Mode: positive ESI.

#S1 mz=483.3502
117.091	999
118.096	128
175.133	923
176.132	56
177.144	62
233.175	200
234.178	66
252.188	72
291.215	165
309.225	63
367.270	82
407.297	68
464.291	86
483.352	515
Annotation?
[M+H]+ of C24H50O9, probably PPG (8), CC(O)COC(C)COC(C)COC(C)COC(C)COC(C)COC(C)COC(C)CO. Class: Organooxygen compounds. tR 4.4 min.
Structure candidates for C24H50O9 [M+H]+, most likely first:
- PPG (8), CC(O)COC(C)COC(C)COC(C)COC(C)COC(C)COC(C)COC(C)CO: 0.82
- other: 0.18
Peak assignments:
- 117.091 C6H13O2+
- 175.133 C9H19O3+
- 233.175 C12H25O4+
- 291.215 C15H31O5+ (C9H20O4 lost)
- 309.225 C15H33O6+ (C9H18O3 lost)
- 367.270 C18H39O7+ (C6H12O2 lost)
- 407.297 C21H43O7+ (C3H8O2 lost)
- 483.352 C24H51O9+ (precursor)

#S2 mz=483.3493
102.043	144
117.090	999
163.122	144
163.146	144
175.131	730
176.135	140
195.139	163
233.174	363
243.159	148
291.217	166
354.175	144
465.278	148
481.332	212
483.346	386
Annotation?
[M+H]+ of C24H50O9, probably PPG (8), CC(O)COC(C)COC(C)COC(C)COC(C)COC(C)COC(C)COC(C)CO. tR 4.4 min.

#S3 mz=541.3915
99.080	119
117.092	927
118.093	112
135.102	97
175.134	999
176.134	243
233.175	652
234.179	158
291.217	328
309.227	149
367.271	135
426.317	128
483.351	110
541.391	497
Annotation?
[M+H]+ of C27H56O10, probably PPG (9), CC(O)COC(C)COC(C)COC(C)COC(C)COC(C)COC(C)COC(C)COC(C)CO. Class: Organooxygen compounds. tR 4.7 min.
Structure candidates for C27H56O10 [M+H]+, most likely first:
- PPG (9), CC(O)COC(C)COC(C)COC(C)COC(C)COC(C)COC(C)COC(C)COC(C)CO: 0.79
- other: 0.21
Peak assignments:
- 99.080 C6H11O+
- 117.092 C6H13O2+
- 135.102 C6H15O3+
- 175.134 C9H19O3+
- 233.175 C12H25O4+
- 291.217 C15H31O5+
- 309.227 C15H33O6+
- 367.271 C18H39O7+ (C9H18O3 lost)
- 483.351 C24H51O9+ (C3H6O lost)
- 541.391 C27H57O10+ (precursor)

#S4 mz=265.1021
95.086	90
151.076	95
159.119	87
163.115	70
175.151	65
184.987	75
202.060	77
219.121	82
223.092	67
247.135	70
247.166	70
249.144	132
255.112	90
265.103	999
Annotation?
Tentative composition C12H18NaO5+. Another ion of the same compound would help confirm this. tR 4.7 min.

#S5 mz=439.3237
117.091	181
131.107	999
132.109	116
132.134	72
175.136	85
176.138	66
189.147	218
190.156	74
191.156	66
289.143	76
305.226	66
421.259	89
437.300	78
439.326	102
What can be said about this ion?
No annotation. tR 4.7 min.

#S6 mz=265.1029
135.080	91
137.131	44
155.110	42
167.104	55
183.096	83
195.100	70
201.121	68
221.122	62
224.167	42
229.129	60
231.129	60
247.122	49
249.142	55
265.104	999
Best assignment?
Tentative composition C12H18NaO5+. Another ion of the same compound would help confirm this. tR 4.7 min.

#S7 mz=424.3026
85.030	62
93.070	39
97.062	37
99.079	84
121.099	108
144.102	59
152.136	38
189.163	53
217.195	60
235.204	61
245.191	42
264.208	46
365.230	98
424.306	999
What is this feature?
Losses from the precursor: C3H9N to 365.230. tR 4.7 min.

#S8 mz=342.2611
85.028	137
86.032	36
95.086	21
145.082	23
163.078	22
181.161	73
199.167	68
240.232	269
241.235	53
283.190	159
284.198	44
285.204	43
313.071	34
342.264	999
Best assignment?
Tentative composition C19H36NO4+. This scan alone may not settle the call. tR 4.7 min.
Peak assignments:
- 85.028 C4H5O2+
- 95.086 C7H11+
- 199.167 C12H23O2+ (C7H13NO2 lost)
- 240.232 C15H30NO+ (C4H6O3 lost)
- 283.190 C16H27O4+ (C3H9N lost)
- 285.204 C16H29O4+ (C3H7N lost)
- 342.264 C19H36NO4+ (precursor)

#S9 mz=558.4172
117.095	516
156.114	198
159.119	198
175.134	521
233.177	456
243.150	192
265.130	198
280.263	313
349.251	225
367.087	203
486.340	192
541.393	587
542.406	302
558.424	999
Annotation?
The ion is C27H60NO10+. This scan alone may not settle the call. tR 4.8 min.

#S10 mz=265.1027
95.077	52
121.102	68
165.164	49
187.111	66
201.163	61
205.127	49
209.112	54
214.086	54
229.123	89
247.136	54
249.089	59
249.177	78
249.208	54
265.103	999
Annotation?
Tentative composition C12H18NaO5+. Another ion of the same compound would help confirm this. tR 4.8 min.

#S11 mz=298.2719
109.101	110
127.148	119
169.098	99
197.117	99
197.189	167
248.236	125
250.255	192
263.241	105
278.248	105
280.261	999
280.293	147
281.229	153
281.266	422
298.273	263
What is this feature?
Tentative composition C18H36NO2+. tR 4.8 min.
Peak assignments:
- 109.101 C8H13+ (C10H23NO2 lost)
- 127.148 C9H19+ (C9H17NO2 lost)
- 197.189 C13H25O+ (C5H11NO lost)
- 248.236 C17H30N+ (CH6O2 lost)
- 250.255 C17H32N+ (CH4O2 lost)
- 280.261 C18H34NO+ (H2O lost)
- 298.273 C18H36NO2+ (precursor)

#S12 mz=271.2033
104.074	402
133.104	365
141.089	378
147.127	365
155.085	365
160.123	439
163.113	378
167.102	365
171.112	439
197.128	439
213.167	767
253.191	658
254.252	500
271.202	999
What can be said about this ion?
Losses from the precursor: H2O to 253.191. tR 4.8 min.

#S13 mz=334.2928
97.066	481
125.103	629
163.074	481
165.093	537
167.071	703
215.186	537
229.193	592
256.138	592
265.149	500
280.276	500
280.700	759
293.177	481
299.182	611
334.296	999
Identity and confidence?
Tentative composition C18H40NO4+. Another ion of the same compound would help confirm this. Much of the strong signal is not assigned to this ion. tR 4.8 min.

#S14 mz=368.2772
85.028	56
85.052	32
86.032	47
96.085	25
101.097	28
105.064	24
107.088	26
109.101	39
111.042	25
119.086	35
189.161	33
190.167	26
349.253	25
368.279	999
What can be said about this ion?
Tentative composition C21H38NO4+. This scan alone may not settle the call. tR 4.9 min.

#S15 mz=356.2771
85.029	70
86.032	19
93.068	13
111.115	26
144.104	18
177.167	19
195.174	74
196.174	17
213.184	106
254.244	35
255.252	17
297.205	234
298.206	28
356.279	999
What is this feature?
Tentative composition C20H38NO4+. This scan alone may not settle the call. tR 4.9 min.
Peak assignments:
- 85.029 C4H5O2+
- 195.174 C13H23O+ (C7H15NO3 lost)
- 213.184 C13H25O2+ (C7H13NO2 lost)
- 297.205 C17H29O4+ (C3H9N lost)
- 356.279 C20H38NO4+ (precursor)

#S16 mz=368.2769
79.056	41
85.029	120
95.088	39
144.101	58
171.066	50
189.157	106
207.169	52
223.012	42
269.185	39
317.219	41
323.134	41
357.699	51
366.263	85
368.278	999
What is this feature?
Tentative composition C21H38NO4+. This scan alone may not settle the call. tR 4.9 min.

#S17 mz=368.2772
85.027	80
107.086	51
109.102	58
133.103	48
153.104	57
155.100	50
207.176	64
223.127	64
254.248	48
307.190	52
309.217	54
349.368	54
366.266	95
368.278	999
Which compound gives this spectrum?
Tentative composition C21H38NO4+. tR 5.0 min.

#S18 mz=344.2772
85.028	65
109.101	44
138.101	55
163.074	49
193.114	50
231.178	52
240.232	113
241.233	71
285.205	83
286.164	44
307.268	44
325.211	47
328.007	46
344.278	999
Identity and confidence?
The ion is C19H38NO4+. This scan alone may not settle the call. tR 5.0 min.

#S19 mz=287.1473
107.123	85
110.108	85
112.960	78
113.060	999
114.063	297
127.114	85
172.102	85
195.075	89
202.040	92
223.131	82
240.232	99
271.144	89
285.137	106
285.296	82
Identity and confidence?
Tentative composition C17H20NO3+. What was isolated is the M+1 isotope of that ion. tR 5.0 min.

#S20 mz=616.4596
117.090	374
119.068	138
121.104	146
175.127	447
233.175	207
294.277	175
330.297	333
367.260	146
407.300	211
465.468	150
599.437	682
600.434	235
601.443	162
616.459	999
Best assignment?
Tentative composition C30H66NO11+. This scan alone may not settle the call. tR 5.1 min.

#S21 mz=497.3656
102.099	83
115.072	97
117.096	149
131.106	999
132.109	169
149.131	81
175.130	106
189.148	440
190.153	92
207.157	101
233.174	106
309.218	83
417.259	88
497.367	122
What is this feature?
Tentative composition C25H53O9+. tR 5.1 min.
Structure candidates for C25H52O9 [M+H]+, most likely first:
- COC(C)COC(C)COC(C)COC(C)COC(C)COC(C)COC(C)COC(C)CO: 0.33
- COCC(C)OCC(C)OCC(C)OCC(C)OCC(C)OCC(C)OCC(C)OCC(C)O: 0.09
- other: 0.58
Peak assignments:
- 131.106 C7H15O2+
- 149.131 C11H17+
- 189.148 C10H21O3+
- 207.157 C10H23O4+
- 233.174 C12H25O4+
- 497.367 C25H53O9+ (precursor)

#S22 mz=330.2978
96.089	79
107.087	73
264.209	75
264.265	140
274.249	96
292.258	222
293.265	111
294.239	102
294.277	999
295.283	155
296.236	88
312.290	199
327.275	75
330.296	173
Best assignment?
Tentative composition C19H40NO3+. tR 5.1 min.
Peak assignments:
- 107.087 C8H11+
- 294.277 C19H36NO+ (2 H2O lost)
- 312.290 C19H38NO2+ (H2O lost)

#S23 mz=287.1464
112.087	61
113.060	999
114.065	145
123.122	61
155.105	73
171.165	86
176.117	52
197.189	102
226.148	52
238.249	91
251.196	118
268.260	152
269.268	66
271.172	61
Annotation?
Tentative composition C17H20NO3+. What was isolated is the M+1 isotope of that ion. tR 5.1 min.

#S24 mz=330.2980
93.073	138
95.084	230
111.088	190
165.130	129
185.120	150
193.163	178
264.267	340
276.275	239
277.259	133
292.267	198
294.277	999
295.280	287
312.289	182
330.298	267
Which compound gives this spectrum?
Tentative composition C19H40NO3+. tR 5.1 min.

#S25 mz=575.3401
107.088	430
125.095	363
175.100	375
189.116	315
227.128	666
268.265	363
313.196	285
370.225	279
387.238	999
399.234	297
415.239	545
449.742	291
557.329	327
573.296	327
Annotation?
The ion is C29H51O11+. This scan alone may not settle the call. Much of the strong signal is not assigned to this ion. tR 5.2 min.

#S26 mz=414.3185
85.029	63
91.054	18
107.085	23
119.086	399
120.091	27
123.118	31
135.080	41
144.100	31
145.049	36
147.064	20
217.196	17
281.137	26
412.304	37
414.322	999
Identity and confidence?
Tentative composition C23H44NO5+. tR 5.2 min.
Peak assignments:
- 85.029 C4H5O2+
- 91.054 C7H7+
- 107.085 C8H11+
- 119.086 C9H11+
- 123.118 C9H15+
- 135.080 C9H11O+
- 144.100 C7H14NO2+
- 145.049 C6H9O4+
- 147.064 C6H11O4+
- 217.196 C16H25+ (C7H19NO5 lost)
- 414.322 C23H44NO5+ (precursor)

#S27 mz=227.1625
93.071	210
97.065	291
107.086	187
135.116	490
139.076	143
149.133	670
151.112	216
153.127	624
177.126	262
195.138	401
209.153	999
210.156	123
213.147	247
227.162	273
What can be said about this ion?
[M+H]+ of C13H22O3; best candidate, uncertain: Methyl dihydrojasmonate, CCCCCC1C(=O)CCC1CC(=O)OC. tR 5.2 min.
Structure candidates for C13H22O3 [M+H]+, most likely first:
- Methyl dihydrojasmonate, CCCCCC1C(=O)CCC1CC(=O)OC: 0.64
- CCCCC1OC2CC(CC(=O)OC)C1C2: 0.05
- other: 0.31
Peak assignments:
- 93.071 C7H9+ (C6H14O3 lost)
- 97.065 C6H9O+ (C7H14O2 lost)
- 107.086 C8H11+ (C5H12O3 lost)
- 135.116 C10H15+ (C3H8O3 lost)
- 139.076 C8H11O2+ (C5H12O lost)
- 149.133 C11H17+ (C2H6O3 lost)
- 151.112 C10H15O+ (C3H8O2 lost)
- 153.127 C10H17O+ (C3H6O2 lost)
- 177.126 C12H17O+ (CH6O2 lost)
- 195.138 C12H19O2+ (CH4O lost)
- 209.153 C13H21O2+ (H2O lost)
- 213.147 C12H21O3+ (CH2 lost)
- 227.162 C13H23O3+ (precursor)

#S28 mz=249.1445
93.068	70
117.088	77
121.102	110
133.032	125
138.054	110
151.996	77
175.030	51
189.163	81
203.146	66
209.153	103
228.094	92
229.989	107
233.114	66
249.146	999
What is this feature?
The ion is C13H22NaO3+. Another ion of the same compound would help confirm this. tR 5.2 min.

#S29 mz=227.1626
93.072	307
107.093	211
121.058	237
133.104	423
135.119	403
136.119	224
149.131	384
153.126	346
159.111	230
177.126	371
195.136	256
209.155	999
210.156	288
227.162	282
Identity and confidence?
Tentative composition C13H23O3+. tR 5.2 min.
Structure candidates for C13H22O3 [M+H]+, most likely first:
- Methyl dihydrojasmonate, CCCCCC1C(=O)CCC1CC(=O)OC: 0.20
- Methyl cucurbate, CCC=CCC1C(O)CCC1CC(=O)OC: 0.04
- other: 0.76
Peak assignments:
- 93.072 C7H9+ (C6H14O3 lost)
- 135.119 C10H15+ (C3H8O3 lost)
- 149.131 C11H17+ (C2H6O3 lost)
- 153.126 C10H17O+ (C3H6O2 lost)
- 177.126 C12H17O+ (CH6O2 lost)
- 195.136 C12H19O2+ (CH4O lost)
- 209.155 C13H21O2+ (H2O lost)
- 227.162 C13H23O3+ (precursor)

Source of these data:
Source: Homo sapiens
Mass spectrometer: maXis
Study design: Healthy volunteers wore silver-threaded (X-Static) and non-silver T-shirts in alternating phases over about 11 weeks. Skin swabs from armpits, chest and back, plus shirt swabs, were profiled by LC-MS/MS to see how silver clothing changes skin chemistry and microbiome.
This injection: material: skin swab, armpit; method: reverse phase C18, positive ESI, Maxis Impact II; time: Week 3; clinical group: healthy
Title: Lululemon clothes study
Tags: clothes, beauty
MassIVE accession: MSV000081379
